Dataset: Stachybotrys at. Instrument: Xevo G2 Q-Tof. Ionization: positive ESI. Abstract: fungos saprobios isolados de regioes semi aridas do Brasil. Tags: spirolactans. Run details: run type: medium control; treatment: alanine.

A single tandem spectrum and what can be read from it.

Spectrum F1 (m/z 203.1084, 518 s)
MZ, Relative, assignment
69.0577, 8, 
73.9300, 7, 
74.9548, 9, 
77.0404, 8, 
81.0708, 9, 
91.0523, 14, 
92.0577, 10, 
95.9400, 9, 
96.9380, 7, 
98.9737, 9, 
102.0437, 11, 
102.0867, 10, 
105.0487, 8, 
105.0692, 13, C8H9+
107.0475, 10, 
115.0518, 9, 
116.0643, 8, 
117.0561, 17, 
128.0611, 13, C10H8+•
131.0490, 14, C9H7O+
133.1007, 22, C10H13+
141.0686, 8, C11H9+
143.0844, 12, C11H11+
145.0645, 14, C10H9O+
145.9678, 7, 
155.0597, 15, 
156.9682, 9, 
161.0963, 100, C11H13O+
162.0996, 25, 
167.9927, 9, 
173.0038, 9, 
177.1206, 11, 
180.9591, 7, 
197.0419, 8, 
197.1330, 10, 
201.2041, 8, 
C13H15O2+; most likely C13H14O2 as [M+H]+. No structure assigned.
Ranked candidates for C13H14O2 [M+H]+: octadecanoyl-[ACP], C=C(C)C1Cc2cc(C(C)=O)ccc2O1, p=21%; CC(=O)c1ccc2c(c1)C=CC(C)(C)O2, p=4%; something else, p=75%
